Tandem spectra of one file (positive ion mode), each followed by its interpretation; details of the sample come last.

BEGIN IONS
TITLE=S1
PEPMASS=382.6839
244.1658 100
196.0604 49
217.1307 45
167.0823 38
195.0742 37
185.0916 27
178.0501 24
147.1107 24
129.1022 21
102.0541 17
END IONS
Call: Fragments with one fitting formula: 102.0541 C4H8NO2+. Formula: undetermined. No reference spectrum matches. Observed at 178 s.

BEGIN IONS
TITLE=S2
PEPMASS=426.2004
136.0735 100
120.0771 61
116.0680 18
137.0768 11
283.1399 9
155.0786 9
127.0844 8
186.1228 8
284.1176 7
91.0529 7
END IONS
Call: Tentatively Phe-Tyr-Pro, NC(Cc1ccccc1)C(=O)NC(Cc1ccc(O)cc1)C(=O)N1CCCC1C(=O)O or a related isomer (C23H27N3O5, [M+H]+). Class: Carboxylic acids and derivatives. Observed at 192 s.
Chance of each structure for C23H27N3O5 [M+H]+: Phe-Tyr-Pro, NC(Cc1ccccc1)C(=O)NC(Cc1ccc(O)cc1)C(=O)N1CCCC1C(=O)O: 58%; Tyr-Phe-Pro, NC(Cc1ccc(O)cc1)C(=O)NC(Cc1ccccc1)C(=O)N1CCCC1C(=O)O: 9%; something else: 33%
Peak assignments: 91.0529 = C7H7+; 116.0680 = C5H10NO2+; 127.0844 = C6H11N2O+; 136.0735 = C8H10NO+; 155.0786 = C7H11N2O2+; 186.1228 = C8H16N3O2+; 283.1399 = C17H19N2O2+

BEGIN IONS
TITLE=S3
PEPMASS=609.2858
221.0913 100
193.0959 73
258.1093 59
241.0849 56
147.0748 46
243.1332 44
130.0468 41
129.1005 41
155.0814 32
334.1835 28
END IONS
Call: C27H41N6O10+; most likely C27H40N6O10 as [M+H]+. No structure assigned. Class: Polypeptides. This scan alone may not settle the call. Observed at 184 s.
Chance of each structure for C27H40N6O10 [M+H]+: CC(C)CC(NC(=O)C(Cc1ccc(O)cc1)NC(=O)CN)C(=O)NC(CCC(=O)O)C(=O)NC(CCC(N)=O)C(=O)O (in silico): 12%; something else: 88%
Peak assignments: 129.1005 = C6H13N2O+; 147.0748 = C5H11N2O3+; 155.0814 = C7H11N2O2+; 193.0959 = C10H13N2O2+; 221.0913 = C11H13N2O3+

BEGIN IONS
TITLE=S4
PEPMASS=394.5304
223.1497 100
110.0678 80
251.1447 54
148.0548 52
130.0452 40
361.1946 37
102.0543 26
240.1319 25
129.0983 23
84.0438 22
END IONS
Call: Fragments with one fitting formula: 102.0543 C4H8NO2+. Formula: undetermined. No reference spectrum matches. Observed at 166 s.

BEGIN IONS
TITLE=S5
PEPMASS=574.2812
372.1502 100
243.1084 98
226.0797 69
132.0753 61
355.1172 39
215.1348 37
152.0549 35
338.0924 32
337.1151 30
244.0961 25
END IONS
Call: Formula: undetermined. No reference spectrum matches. Observed at 163 s.

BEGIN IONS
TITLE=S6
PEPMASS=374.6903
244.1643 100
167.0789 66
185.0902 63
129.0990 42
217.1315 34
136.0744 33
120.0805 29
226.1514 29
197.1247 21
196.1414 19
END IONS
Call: Formula: undetermined. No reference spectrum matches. Observed at 194 s.

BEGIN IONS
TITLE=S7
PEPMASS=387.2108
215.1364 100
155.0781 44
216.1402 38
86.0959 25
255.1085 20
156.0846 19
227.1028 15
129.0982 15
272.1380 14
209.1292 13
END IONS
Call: Fragments with one fitting formula: 86.0959 C5H12N+. Often a marker: 86.0959 (leucine or isoleucine immonium); isomers are possible. Formula: undetermined. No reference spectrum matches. Observed at 182 s.

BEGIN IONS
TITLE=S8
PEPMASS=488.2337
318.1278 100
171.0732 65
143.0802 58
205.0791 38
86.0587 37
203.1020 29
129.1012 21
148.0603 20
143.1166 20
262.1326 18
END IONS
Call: C20H34N5O9+; most likely C20H33N5O9 as [M+H]+. No structure assigned. Observed at 167 s.
Chance of each structure for C20H33N5O9 [M+H]+: CC(C)CC(NC(=O)CN)C(=O)N1CC(O)CC1C(=O)NCC(=O)NC(CCC(=O)O)C(=O)O: 25%; CCC(C)C(NC(=O)CN)C(=O)N1CC(O)CC1C(=O)NCC(=O)NC(CCC(=O)O)C(=O)O (in silico): 3%; something else: 72%
Peak assignments: 86.0587 = C4H8NO+; 129.1012 = C6H13N2O+; 143.0802 = C6H11N2O2+; 143.1166 = C7H15N2O+; 203.1020 = C8H15N2O4+; 205.0791 = C7H13N2O5+; 262.1326 = C17H16N3+

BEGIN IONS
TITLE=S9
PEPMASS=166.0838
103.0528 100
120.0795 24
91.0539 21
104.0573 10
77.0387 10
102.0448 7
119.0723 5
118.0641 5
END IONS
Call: [M+H]+ of C9H11NO2; best candidate, uncertain: Phenylalanine, NC(Cc1ccccc1)C(=O)O. Observed at 54 s.
Chance of each structure for C9H11NO2 [M+H]+: Phenylalanine, NC(Cc1ccccc1)C(=O)O: 68%; something else: 32%
Peak assignments: 77.0387 = C6H5+; 91.0539 = C7H7+; 103.0528 = C8H7+; 118.0641 = C8H8N+; 120.0795 = C8H10N+

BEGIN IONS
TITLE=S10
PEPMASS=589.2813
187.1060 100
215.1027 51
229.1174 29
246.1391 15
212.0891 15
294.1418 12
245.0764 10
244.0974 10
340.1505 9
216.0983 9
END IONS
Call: C24H41N6O11+; most likely C24H40N6O11 as [M+H]+. No structure assigned. This scan alone may not settle the call. Observed at 179 s.
Chance of each structure for C24H40N6O11 [M+H]+: CC(C)CC(NC(=O)C(CC(N)=O)NC(=O)C(CCC(=O)O)NC(=O)C(NC(=O)C(N)CC(=O)O)C(C)C)C(=O)O (in silico): 6%; CCC(C)C(NC(=O)C(CC(N)=O)NC(=O)C(CCC(=O)O)NC(=O)C(NC(=O)C(N)CC(=O)O)C(C)C)C(=O)O (in silico): 4%; something else: 90%
Peak assignments: 187.1060 = C8H15N2O3+; 340.1505 = C15H22N3O6+

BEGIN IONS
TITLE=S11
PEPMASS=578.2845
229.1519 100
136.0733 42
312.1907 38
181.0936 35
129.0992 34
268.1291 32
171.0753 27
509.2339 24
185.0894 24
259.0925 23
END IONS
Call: Formula: undetermined. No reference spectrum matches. Observed at 180 s.

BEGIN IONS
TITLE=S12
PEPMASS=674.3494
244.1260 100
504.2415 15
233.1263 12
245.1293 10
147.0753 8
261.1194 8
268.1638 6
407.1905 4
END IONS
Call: Tentatively CC(N)C(=O)NC(C(=O)N1CCCC1C(=O)NC(Cc1ccc(O)cc1)C(=O)N1CCCC1C(=O)NC(CCC(N)=O)C(=O)O)C(C)C or a related isomer (C32H47N7O9, [M+H]+). Observed at 185 s.
Chance of each structure for C32H47N7O9 [M+H]+: CC(N)C(=O)NC(C(=O)N1CCCC1C(=O)NC(Cc1ccc(O)cc1)C(=O)N1CCCC1C(=O)NC(CCC(N)=O)C(=O)O)C(C)C: 51%; something else: 49%
Peak assignments: 147.0753 = C5H11N2O3+; 233.1263 = C13H17N2O2+; 268.1638 = C13H22N3O3+

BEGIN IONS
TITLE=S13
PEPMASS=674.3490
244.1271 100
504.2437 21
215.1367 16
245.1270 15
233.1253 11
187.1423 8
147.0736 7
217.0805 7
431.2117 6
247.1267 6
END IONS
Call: C32H48N7O9+; most likely C32H47N7O9 as [M+H]+. No structure assigned. Observed at 182 s.
Chance of each structure for C32H47N7O9 [M+H]+: CC(N)C(=O)NC(C(=O)N1CCCC1C(=O)NC(Cc1ccc(O)cc1)C(=O)N1CCCC1C(=O)NC(CCC(N)=O)C(=O)O)C(C)C: 14%; something else: 86%
Peak assignments: 187.1423 = C9H19N2O2+; 215.1367 = C10H19N2O3+; 245.1270 = C14H17N2O2+

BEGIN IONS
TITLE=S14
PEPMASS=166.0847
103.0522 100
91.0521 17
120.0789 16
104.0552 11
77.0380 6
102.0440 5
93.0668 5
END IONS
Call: [M+H]+ of C9H11NO2; best candidate, uncertain: Phenylalanine, NC(Cc1ccccc1)C(=O)O. Observed at 36 s.
Chance of each structure for C9H11NO2 [M+H]+: Phenylalanine, NC(Cc1ccccc1)C(=O)O: 68%; something else: 32%
Peak assignments: 77.0380 = C6H5+; 91.0521 = C7H7+; 103.0522 = C8H7+; 120.0789 = C8H10N+

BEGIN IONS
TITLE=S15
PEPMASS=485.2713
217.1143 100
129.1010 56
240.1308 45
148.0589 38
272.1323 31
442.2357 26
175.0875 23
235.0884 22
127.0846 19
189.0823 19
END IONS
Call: Formula: undetermined. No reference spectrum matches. Observed at 186 s.

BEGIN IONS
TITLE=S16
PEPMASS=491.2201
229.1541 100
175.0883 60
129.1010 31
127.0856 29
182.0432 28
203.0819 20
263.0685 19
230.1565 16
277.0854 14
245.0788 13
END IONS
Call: C20H35N4O8S+; most likely C20H34N4O8S as [M+H]+. No structure assigned. Class: Polypeptides. This scan alone may not settle the call. Observed at 170 s.
Peak assignments: 127.0856 = C6H11N2O+; 129.1010 = C6H13N2O+; 175.0883 = C7H15N2OS+; 182.0432 = C8H8NO4+; 229.1541 = C11H21N2O3+; 277.0854 = C10H17N2O5S+

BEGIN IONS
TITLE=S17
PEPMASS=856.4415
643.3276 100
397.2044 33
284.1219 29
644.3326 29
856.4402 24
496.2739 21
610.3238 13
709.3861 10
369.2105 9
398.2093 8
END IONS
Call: C37H62N9O14+; most likely C37H61N9O14 as [M+H]+. No structure assigned. Class: Carboxylic acids and derivatives. This scan alone may not settle the call. Observed at 198 s.

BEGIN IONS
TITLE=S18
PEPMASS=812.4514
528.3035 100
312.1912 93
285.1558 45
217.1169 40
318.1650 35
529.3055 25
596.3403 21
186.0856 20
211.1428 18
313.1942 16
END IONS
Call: C36H62N9O12+; most likely C36H61N9O12 as [M+H]+. No structure assigned. Observed at 190 s.
Peak assignments: 186.0856 = C7H12N3O3+; 211.1428 = C11H19N2O2+

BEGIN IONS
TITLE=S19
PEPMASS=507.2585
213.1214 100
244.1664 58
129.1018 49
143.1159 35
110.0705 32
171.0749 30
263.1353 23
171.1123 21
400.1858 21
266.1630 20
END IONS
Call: Formula: undetermined. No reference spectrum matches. Observed at 179 s.

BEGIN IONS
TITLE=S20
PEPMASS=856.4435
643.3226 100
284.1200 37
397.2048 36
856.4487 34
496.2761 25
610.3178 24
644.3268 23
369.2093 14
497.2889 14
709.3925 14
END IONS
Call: C37H62N9O14+; most likely C37H61N9O14 as [M+H]+. No structure assigned. Class: Carboxylic acids and derivatives. Observed at 190 s.
Chance of each structure for C37H61N9O14 [M+H]+: CCC(C)C(NC(=O)C(CCC(=O)O)NC(=O)CNC(=O)C1CCCN1C(=O)C(NC(=O)C(N)CC(N)=O)C(C)C)C(=O)NC(C(=O)NC(CCC(=O)O)C(=O)O)C(C)C (in silico): 7%; CC(C)CC(NC(=O)C(CCC(=O)O)NC(=O)CNC(=O)C1CCCN1C(=O)C(NC(=O)C(N)CC(N)=O)C(C)C)C(=O)NC(C(=O)NC(CCC(=O)O)C(=O)O)C(C)C (in silico): 4%; something else: 89%

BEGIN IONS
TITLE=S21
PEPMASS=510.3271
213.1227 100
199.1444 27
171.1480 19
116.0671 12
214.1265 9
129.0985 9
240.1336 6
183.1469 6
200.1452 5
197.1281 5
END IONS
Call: Likely CC(C)C(N)C(=O)NC(C(=O)NC(C(=O)N1CCCC1C(=O)N1CCCC1C(=O)O)C(C)C)C(C)C or a close isomer (C25H43N5O6, [M+H]+). Class: Polypeptides. Observed at 185 s.
Chance of each structure for C25H43N5O6 [M+H]+: CC(C)C(N)C(=O)NC(C(=O)NC(C(=O)N1CCCC1C(=O)N1CCCC1C(=O)O)C(C)C)C(C)C: 74%; something else: 26%
Peak assignments: 171.1480 = C9H19N2O+; 183.1469 = C10H19N2O+; 197.1281 = C10H17N2O2+; 213.1227 = C10H17N2O3+; 240.1336 = C11H18N3O3+

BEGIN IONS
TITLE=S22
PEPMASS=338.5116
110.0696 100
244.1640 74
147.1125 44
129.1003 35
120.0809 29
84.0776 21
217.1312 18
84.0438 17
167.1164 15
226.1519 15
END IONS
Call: Formula: undetermined. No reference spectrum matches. Observed at 176 s.

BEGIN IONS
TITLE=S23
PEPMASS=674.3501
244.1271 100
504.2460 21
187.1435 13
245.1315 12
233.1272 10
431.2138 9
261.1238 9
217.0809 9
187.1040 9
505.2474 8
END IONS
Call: C32H48N7O9+; most likely C32H47N7O9 as [M+H]+. No structure assigned. This scan alone may not settle the call. Observed at 181 s.
Chance of each structure for C32H47N7O9 [M+H]+: CC(N)C(=O)NC(C(=O)N1CCCC1C(=O)NC(Cc1ccc(O)cc1)C(=O)N1CCCC1C(=O)NC(CCC(N)=O)C(=O)O)C(C)C: 25%; something else: 75%
Peak assignments: 187.1435 = C9H19N2O2+; 233.1272 = C13H17N2O2+

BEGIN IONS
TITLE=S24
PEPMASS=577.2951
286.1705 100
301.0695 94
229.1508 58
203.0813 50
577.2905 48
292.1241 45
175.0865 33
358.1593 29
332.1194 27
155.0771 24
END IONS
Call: C27H41N6O8+; most likely C27H40N6O8 as [M+H]+. No structure assigned. Class: Polypeptides. Observed at 194 s.
Chance of each structure for C27H40N6O8 [M+H]+: CC(C)CC(NC(=O)C1CCCN1C(=O)CNC(=O)C(CCC(N)=O)NC(=O)C(N)Cc1ccc(O)cc1)C(=O)O (in silico): 8%; CCC(C)C(NC(=O)C1CCCN1C(=O)CNC(=O)C(CCC(N)=O)NC(=O)C(N)Cc1ccc(O)cc1)C(=O)O (in silico): 3%; something else: 89%
Peak assignments: 175.0865 = C10H11N2O+; 203.0813 = C11H11N2O2+; 286.1705 = C8H24N5O6+; 577.2905 = C27H41N6O8+ precursor

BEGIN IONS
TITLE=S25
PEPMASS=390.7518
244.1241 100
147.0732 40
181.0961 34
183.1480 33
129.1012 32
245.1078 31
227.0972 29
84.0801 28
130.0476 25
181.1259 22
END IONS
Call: Fragments with one fitting formula: 84.0801 C5H10N+. Often a marker: 84.0801 (lysine or pipecolate immonium); isomers are possible. Formula: undetermined. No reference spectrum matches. Observed at 189 s.

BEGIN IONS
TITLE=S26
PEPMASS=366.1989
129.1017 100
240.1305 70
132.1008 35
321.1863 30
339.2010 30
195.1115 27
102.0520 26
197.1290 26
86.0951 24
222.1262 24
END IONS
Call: Best ion formula, uncertain: C18H28N3O5+. This spectrum alone may not be enough to confirm it. Observed at 177 s.
Peak assignments: 86.0951 = C5H12N+; 129.1017 = C6H13N2O+; 132.1008 = C6H14NO2+; 195.1115 = C10H15N2O2+; 222.1262 = C16H16N+; 240.1305 = C11H18N3O3+

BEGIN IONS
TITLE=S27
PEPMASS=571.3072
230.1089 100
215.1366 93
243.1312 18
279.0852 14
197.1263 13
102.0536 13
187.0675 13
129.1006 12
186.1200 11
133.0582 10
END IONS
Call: C25H43N6O9+; most likely C25H42N6O9 as [M+H]+. No structure assigned. Class: Polypeptides. This scan alone may not settle the call. Observed at 180 s.
Chance of each structure for C25H42N6O9 [M+H]+: CCC(C)C(NC(=O)C(N)CCC(=O)O)C(=O)NC(C(=O)N1CCCC1C(=O)NC(CC(N)=O)C(=O)O)C(C)C: 44%; something else: 56%
Peak assignments: 102.0536 = C4H8NO2+; 129.1006 = C6H13N2O+; 197.1263 = C10H17N2O2+; 215.1366 = C10H19N2O3+

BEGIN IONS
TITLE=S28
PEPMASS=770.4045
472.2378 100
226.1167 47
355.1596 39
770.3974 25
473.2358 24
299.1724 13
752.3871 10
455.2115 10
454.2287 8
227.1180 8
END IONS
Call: Best ion formula, uncertain: C33H56N9O12+. Observed at 198 s.
Peak assignments: 752.3871 = C33H54N9O11+; 770.3974 = C33H56N9O12+ precursor

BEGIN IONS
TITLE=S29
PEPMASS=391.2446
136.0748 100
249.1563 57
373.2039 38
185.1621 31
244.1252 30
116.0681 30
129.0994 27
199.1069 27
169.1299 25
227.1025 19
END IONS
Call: Fragments with one fitting formula: 116.0681 C5H10NO2+. Formula: undetermined. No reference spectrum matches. Observed at 185 s.

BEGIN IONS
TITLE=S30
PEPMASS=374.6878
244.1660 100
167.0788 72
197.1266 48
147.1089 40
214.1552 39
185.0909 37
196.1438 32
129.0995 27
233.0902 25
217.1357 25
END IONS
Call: Formula: undetermined. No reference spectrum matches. Observed at 195 s.

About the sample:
Species: Mus musculus
MS platform: maXis
Preparation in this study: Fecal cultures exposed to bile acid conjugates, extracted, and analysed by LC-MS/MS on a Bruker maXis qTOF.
Dose: 50 uM
Treatment: Ile-conjugated bile acid
Method: LC-MS maXis
Material: fecal culture
Project: Fecul Cultures with Microbially Conjugated Bile Acids
MassIVE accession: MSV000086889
